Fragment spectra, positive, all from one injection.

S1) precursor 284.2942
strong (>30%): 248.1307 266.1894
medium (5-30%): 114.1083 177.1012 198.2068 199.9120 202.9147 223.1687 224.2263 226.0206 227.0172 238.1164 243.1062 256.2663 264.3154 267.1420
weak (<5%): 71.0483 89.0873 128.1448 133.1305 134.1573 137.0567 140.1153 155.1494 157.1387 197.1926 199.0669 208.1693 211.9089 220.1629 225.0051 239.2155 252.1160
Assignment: Tentative composition C18H38NO+. Much of the strong signal is not assigned to this ion. Retention time: 10.5 min.

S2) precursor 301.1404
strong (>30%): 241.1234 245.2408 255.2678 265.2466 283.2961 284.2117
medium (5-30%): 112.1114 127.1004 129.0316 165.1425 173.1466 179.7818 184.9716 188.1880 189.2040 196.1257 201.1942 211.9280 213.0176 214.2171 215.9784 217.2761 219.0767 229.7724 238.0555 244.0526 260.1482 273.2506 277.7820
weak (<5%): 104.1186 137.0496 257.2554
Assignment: Tentative composition C16H22NaO4+. Much of the strong signal is not assigned to this ion. Retention time: 10.6 min.

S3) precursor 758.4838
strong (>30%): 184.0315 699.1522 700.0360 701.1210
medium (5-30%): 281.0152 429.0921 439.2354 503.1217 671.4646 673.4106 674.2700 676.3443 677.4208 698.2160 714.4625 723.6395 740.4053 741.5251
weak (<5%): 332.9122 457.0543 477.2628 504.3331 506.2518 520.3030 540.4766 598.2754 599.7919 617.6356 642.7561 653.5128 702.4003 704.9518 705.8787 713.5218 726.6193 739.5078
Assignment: Tentative composition C44H64N5O6+. Another ion of the same compound would help confirm this. Retention time: 10.8 min.

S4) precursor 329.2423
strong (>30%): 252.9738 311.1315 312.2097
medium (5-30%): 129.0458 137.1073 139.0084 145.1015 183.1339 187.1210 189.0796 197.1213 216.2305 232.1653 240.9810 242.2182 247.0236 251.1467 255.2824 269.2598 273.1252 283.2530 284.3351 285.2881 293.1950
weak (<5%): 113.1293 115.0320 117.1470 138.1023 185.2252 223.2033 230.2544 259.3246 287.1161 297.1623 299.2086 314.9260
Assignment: Fragments with one fitting formula: 137.1073 C8H13N2+. Formula: undetermined. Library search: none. Retention time: 11.1 min.

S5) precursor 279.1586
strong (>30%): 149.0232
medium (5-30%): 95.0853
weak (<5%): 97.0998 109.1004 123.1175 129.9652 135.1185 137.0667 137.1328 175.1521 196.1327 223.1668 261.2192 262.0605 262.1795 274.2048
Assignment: [M+H]+ of C16H22O4; a weak lead is Dibutyl phthalate, CCCCOC(=O)c1ccccc1C(=O)OCCCC or something close to it. Retention time: 11.1 min.
Possible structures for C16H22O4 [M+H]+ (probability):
Dibutyl phthalate, CCCCOC(=O)c1ccccc1C(=O)OCCCC (51%)
Diisobutyl phthalate, CC(C)COC(=O)c1ccccc1C(=O)OCC(C)C (7%)
MEHP, CCCCC(CC)COC(=O)c1ccccc1C(=O)O (5%)
something else (37%)
Peaks:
95.0853 = C7H11+ (loss of C9H12O4)
109.1004 = C8H13+ (loss of C8H10O4)
149.0232 = C8H5O3+ (loss of C8H18O)

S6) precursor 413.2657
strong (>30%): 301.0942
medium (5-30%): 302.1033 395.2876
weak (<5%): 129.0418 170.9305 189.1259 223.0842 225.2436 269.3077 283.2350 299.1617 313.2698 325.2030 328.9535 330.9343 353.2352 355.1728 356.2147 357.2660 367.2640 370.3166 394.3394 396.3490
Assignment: Tentative composition C24H38NaO4+. Another ion of the same compound would help confirm this. Much of the strong signal is not assigned to this ion. Retention time: 11.4 min.

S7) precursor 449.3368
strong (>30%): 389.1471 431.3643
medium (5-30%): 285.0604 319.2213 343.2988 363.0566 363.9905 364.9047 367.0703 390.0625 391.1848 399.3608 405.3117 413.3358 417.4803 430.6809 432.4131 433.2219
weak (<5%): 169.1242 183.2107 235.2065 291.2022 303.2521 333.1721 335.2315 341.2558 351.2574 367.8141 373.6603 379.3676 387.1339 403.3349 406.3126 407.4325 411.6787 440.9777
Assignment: Tentative composition C26H45N2O4+. A better scan would help confirm this. Much of the strong signal is not assigned to this ion. Retention time: 11.5 min.

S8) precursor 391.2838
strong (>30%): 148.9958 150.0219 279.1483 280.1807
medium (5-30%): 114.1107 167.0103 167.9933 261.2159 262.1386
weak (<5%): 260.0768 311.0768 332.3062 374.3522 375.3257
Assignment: Tentative composition C24H39O4+. A better scan would help confirm this. Much of the strong signal is not assigned to this ion. Retention time: 11.5 min.

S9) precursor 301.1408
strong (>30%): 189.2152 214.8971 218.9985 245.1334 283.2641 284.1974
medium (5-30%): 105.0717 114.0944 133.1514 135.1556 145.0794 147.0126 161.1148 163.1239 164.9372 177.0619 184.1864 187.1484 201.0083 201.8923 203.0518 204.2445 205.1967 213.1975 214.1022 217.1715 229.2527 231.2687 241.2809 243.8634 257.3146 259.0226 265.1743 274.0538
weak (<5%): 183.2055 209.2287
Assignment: Tentative composition C16H22NaO4+. A better scan would help confirm this. Much of the strong signal is not assigned to this ion. Retention time: 11.6 min.

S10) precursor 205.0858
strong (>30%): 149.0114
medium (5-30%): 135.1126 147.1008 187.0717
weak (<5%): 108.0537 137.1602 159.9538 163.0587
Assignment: Tentative composition C12H13O3+. A better scan would help confirm this. Much of the strong signal is not assigned to this ion. Retention time: 11.8 min.

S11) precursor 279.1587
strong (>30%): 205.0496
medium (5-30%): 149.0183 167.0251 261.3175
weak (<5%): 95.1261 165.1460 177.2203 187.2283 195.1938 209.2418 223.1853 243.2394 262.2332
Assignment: The ion is C16H23O4+. A better scan would help confirm this. Much of the strong signal is not assigned to this ion. Retention time: 11.8 min.

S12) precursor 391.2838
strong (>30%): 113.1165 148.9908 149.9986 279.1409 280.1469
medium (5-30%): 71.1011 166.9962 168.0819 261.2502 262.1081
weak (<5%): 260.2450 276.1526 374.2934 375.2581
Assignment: Tentative composition C24H39O4+. A better scan would help confirm this. Much of the strong signal is not assigned to this ion. Retention time: 11.8 min.

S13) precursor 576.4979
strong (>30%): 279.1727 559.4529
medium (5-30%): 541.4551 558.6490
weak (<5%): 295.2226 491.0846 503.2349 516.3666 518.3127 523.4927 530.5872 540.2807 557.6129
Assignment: Tentative composition C36H66NO4+. A better scan would help confirm this. Much of the strong signal is not assigned to this ion. Retention time: 11.9 min.

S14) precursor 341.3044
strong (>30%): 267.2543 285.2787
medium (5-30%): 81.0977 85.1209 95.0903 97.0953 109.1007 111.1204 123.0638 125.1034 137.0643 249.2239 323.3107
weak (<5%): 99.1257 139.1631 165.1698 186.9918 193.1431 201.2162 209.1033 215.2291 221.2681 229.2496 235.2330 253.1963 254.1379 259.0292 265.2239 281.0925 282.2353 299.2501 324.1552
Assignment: C21H41O3+; most likely C21H40O3 as [M+H]+. No structure assigned. Much of the strong signal is not assigned to this ion. Retention time: 11.9 min.

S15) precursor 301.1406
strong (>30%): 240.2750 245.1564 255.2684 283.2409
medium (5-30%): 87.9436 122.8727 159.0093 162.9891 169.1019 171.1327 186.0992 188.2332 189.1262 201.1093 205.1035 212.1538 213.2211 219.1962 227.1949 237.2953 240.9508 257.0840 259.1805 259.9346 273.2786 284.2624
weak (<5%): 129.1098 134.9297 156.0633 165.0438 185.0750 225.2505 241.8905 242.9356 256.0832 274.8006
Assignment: The ion is C16H22NaO4+. A better scan would help confirm this. Much of the strong signal is not assigned to this ion. Retention time: 12.0 min.

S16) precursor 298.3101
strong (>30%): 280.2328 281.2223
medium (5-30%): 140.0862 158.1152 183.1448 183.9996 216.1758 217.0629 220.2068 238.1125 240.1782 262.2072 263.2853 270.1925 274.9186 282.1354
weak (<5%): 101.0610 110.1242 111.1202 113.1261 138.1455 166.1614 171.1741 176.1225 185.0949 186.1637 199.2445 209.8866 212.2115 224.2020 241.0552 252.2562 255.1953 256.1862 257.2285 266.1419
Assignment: Tentative composition C19H40NO+. Much of the strong signal is not assigned to this ion. Retention time: 12.0 min.

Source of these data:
Species: Homo sapiens
Acquired on: LTQ Velos ETD
Clinical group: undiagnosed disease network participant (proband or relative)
Method: LC-MS/MS lipidomics, positive mode
Material: blood plasma
Title: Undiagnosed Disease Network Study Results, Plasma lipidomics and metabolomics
